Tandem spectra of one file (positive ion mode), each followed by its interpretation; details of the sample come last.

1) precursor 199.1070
79.0548		5 = C6H7+ loss of C3H8N2O3
81.0704		9 = C6H9+ loss of C3H6N2O3
93.0703		20 = C7H9+ loss of C2H6N2O3
95.0496		29 = C6H7O+ loss of C3H8N2O2
95.0859		19 = C7H11+ loss of C2H4N2O3
97.0652		12 = C6H9O+ loss of C3H6N2O2
99.0444		28 = C5H7O2+ loss of C4H8N2O
107.0859		5 = C8H11+ loss of CH4N2O3
109.0651		8 = C7H9O+ loss of C2H6N2O2
109.1015		6 = C8H13+ loss of CH2N2O3
110.0967		16 = C7H12N+ loss of C2H3NO3
111.0807		9 = C7H11O+ loss of C2H4N2O2
120.0811		8 = C8H10N+ loss of CH5NO3
121.0650		19 = C8H9O+ loss of CH6N2O2
123.0442		11 = C7H7O2+ loss of C2H8N2O
123.0806		9 = C8H11O+ loss of CH4N2O2
127.0755		6 = C7H11O2+ loss of C2H4N2O
128.9507		12
135.0804		10
137.0962		9
138.0913		100 = C8H12NO+ loss of CH3NO2
139.0756		10 = C8H11O2+ loss of CH4N2O
139.0947		11
140.0468		39 = C7H8O3+•
141.0909		9 = C8H13O2+ loss of CH2N2O
146.9612		8
153.0909		11
154.0882		6
155.0701		15 = C8H11O3+ loss of CH4N2
155.1065		9
156.1018		29 = C8H14NO2+ loss of HNCO
163.0752		6
165.0909		11
169.0494		6
181.0855		22
183.1014		20
What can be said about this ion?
Ion C9H15N2O3+, likely [M+H]+ of C9H14N2O3; structure open. tR 1.6 min.

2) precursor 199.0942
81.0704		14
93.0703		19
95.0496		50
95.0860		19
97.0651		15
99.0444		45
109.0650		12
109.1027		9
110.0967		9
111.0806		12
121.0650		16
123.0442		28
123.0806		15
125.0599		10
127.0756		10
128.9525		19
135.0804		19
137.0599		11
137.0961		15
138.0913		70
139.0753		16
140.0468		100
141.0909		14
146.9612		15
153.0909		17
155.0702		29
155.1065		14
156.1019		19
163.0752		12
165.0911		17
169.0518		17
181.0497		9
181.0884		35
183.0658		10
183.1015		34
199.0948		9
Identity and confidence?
Tentative composition C8H16NaO4+. This ion alone may not settle the call. Some main peaks are unassigned, so the spectrum may be mixed. tR 1.6 min.

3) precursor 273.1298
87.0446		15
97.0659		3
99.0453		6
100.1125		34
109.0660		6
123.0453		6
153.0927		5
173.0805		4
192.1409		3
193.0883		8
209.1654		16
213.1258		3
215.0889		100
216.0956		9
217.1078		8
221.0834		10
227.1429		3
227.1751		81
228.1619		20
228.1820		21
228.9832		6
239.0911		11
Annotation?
Fragments with one fitting formula: 123.0453 C7H7O2+, 109.0660 C7H9O+, 87.0446 C4H7O2+. tR 1.3 min.

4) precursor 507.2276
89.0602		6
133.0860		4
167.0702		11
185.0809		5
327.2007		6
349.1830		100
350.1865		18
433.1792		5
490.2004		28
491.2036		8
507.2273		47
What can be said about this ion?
Losses from the precursor: NH3 to 490.2004. Fragments with one fitting formula: 89.0602 C4H9O2+. Formula candidates: C24H35N4O6S+, score 0.41. tR 1.7 min.

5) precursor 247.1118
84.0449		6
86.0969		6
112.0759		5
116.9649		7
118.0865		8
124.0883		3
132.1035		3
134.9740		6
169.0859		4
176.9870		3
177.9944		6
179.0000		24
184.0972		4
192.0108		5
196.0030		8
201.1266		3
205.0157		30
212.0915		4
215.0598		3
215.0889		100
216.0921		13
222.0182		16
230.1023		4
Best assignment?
Fragments with one fitting formula: 118.0865 C5H12NO2+, 86.0969 C5H12N+, 84.0449 C4H6NO+. tR 0.6 min.

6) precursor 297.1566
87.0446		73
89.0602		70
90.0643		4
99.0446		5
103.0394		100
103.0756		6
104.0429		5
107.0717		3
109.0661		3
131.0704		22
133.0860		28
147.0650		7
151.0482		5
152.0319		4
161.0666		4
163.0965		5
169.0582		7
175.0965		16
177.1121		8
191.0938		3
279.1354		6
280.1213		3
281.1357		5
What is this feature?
Reads as magnesium adduct ion (MgC17H23NO2+). tR 1.5 min.

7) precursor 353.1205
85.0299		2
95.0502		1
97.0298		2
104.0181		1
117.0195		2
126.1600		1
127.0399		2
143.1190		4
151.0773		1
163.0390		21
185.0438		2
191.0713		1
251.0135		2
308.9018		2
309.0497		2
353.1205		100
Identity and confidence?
Fragments with one fitting formula: 143.1190 C7H15N2O+, 127.0399 C6H7O3+, 95.0502 C6H7O+. tR 1.1 min.

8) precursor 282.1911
87.0446		4
89.0602		100 = C4H9O2+ loss of C8H19NO4
90.0635		4
95.0495		5 = C6H7O+ loss of C6H21NO5
99.0444		8 = C5H7O2+ loss of C7H21NO4
109.0651		3
114.0664		4
133.0859		50
177.1120		19
205.1219		3
239.1487		3
241.0154		4
247.1324		4
259.0262		5
265.1416		12
279.0205		4
282.1912		21 = precursor
Identity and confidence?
Ion C12H28NO6+, likely [M+NH4]+ of C12H24O6; structure open. tR 1.9 min.
Chance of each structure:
  18-Crown-6, C1COCCOCCOCCOCCOCCO1 as [M+NH4]+ (42%)
  NCCOCCOCCOCCOCCOCCO as [M+H]+ (11%)
  not listed (47%)

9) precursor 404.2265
81.0705		5 = C6H9+
85.0289		57 = C4H5O2+
87.0446		38 = C4H7O2+
89.0601		13 = C4H9O2+
95.0860		3
103.0393		5 = C4H7O3+
104.0711		3
109.1016		10 = C8H13+
113.0600		4 = C6H9O2+
119.0859		4 = C9H11+
121.1013		7 = C9H13+
123.0443		4
123.1170		100 = C9H15+
124.1203		12
125.0596		5 = C7H9O2+
131.0703		8 = C6H11O3+
133.0859		10
145.1011		4
147.1167		13 = C11H15+
149.0961		9 = C10H13O+
151.0390		6 = C8H7O3+
151.0751		4
175.0965		4 = C8H15O4+
189.1273		24 = C13H17O+
190.1302		4
207.1378		71 = C13H19O2+ loss of C6H15NO6
208.1412		13
225.1483		17 = C13H21O3+ loss of C6H13NO5
226.1521		3
303.0858		15
351.1999		3
Which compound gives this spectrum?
Tentatively CC(=O)C=C(O)C1=C(C)CC(OC2OC(CO)C(O)C(O)C2O)CC1(C)C or a related isomer (C19H30O8, [M+NH4]+). Likely class: Prenol lipids. tR 2.0 min.
Chance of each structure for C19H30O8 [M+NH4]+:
  CC(=O)C=C(O)C1=C(C)CC(OC2OC(CO)C(O)C(O)C2O)CC1(C)C (30%)
  CC(=O)C=CC12OC1(C)CC(OC1OC(CO)C(O)C(O)C1O)CC2(C)C (5%)
  Citroside A, CC(=O)C=C=C1C(C)(C)CC(O)CC1(C)OC1OC(CO)C(O)C(O)C1O (4%)
  not listed (61%)

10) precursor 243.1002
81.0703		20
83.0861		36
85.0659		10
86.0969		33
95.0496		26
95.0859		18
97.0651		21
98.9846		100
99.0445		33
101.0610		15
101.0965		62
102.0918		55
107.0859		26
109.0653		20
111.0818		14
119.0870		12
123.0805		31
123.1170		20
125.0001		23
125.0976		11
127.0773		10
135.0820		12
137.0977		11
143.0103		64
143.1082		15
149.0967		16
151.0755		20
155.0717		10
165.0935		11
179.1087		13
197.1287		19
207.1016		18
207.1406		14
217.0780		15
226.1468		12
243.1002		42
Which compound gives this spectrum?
Fragments with one fitting formula: 149.0967 C10H13O+, 123.1170 C9H15+, 109.0653 C7H9O+, 107.0859 C8H11+, 102.0918 C5H12NO+, 101.0965 C6H13O+, 99.0445 C5H7O2+, 95.0859 C7H11+, 95.0496 C6H7O+, 86.0969 C5H12N+, 85.0659 C5H9O+, 83.0861 C6H11+, 81.0703 C6H9+. Possible markers: 86.0969 (leucine or isoleucine immonium). tR 1.6 min.

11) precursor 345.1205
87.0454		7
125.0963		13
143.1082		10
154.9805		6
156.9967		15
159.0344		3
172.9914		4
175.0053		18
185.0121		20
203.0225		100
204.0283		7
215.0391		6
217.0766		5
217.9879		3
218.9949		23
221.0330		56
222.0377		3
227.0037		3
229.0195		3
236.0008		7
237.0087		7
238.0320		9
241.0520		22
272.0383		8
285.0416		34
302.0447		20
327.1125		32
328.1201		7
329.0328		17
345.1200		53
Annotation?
Formula candidates: C14H22N2O6P+, score 0.61. Top candidate: [M+H]+ of C14H21N2O6P. Under C14H22N2O6P+: assigned ions: 327.1125 C14H20N2O5P+, 221.0330 C6H10N2O5P+, 203.0225 C6H8N2O4P+, 185.0121 C6H6N2O3P+, 125.0963 C8H13O+. tR 1.0 min.

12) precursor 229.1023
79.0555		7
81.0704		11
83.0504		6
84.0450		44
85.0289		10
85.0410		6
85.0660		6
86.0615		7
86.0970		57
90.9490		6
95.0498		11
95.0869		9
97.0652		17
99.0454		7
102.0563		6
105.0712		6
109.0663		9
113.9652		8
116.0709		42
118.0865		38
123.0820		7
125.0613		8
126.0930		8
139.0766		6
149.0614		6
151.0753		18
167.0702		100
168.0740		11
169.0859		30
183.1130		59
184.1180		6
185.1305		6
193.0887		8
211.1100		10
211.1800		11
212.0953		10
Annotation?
Fragments with one fitting formula: 139.0766 C8H11O2+, 118.0865 C5H12NO2+, 116.0709 C5H10NO2+, 97.0652 C6H9O+, 95.0498 C6H7O+, 86.0970 C5H12N+, 85.0289 C4H5O2+, 84.0450 C4H6NO+, 81.0704 C6H9+. Possible markers: 86.0970 (leucine or isoleucine immonium), 84.0450 (glutamate or glutamine fragment). tR 0.8 min.

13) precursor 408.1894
167.0703		100 = C9H11O3+
168.0739		10
193.0882		4
211.0963		19 = C11H15O4+ loss of C6H15NO6
229.1068		12 = C11H17O5+ loss of C6H13NO5
Best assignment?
Tentatively COc1cc(CC(O)CO)cc(OC)c1OC1OC(CO)C(O)C(O)C1O or a related isomer (C17H26O10, [M+NH4]+). tR 0.8 min.
Chance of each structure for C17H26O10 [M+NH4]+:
  COc1cc(CC(O)CO)cc(OC)c1OC1OC(CO)C(O)C(O)C1O (53%)
  Todatriol glucoside, COc1cc(CC(O)COC2OC(CO)C(O)C(O)C2O)cc(O)c1OC (10%)
  COc1cc(CC(O)COC2OC(CO)C(O)C(O)C2O)cc(OC)c1O (6%)
  not listed (31%)

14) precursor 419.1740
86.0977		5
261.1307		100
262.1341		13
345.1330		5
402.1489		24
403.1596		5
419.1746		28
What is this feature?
Losses from the precursor: NH3 to 402.1489. tR 0.7 min.

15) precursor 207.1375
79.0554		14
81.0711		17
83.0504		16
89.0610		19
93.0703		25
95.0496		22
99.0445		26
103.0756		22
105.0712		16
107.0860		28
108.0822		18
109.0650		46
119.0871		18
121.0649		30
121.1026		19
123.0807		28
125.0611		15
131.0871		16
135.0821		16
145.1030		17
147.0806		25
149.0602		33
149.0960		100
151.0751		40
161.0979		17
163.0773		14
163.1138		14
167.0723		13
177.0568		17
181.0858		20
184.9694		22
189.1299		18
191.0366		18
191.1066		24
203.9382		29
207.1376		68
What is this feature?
Ion C13H19O2+, likely [M+H]+ of C13H18O2; structure open. tR 1.5 min.

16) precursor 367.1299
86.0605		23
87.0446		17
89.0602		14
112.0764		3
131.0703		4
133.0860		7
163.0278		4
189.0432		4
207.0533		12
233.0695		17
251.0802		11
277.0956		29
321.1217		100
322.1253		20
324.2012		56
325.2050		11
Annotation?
Fragments with one fitting formula: 89.0602 C4H9O2+, 87.0446 C4H7O2+, 86.0605 C4H8NO+. tR 1.6 min.

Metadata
Organism or sample type: Homo sapiens
Acquired on: Q Exactive
Preparation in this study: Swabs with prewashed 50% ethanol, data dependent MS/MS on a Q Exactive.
Material: skin or object surface swab
Extract: 50% ethanol swab
Study: MS Group 4 Person 4.1 through 4.4
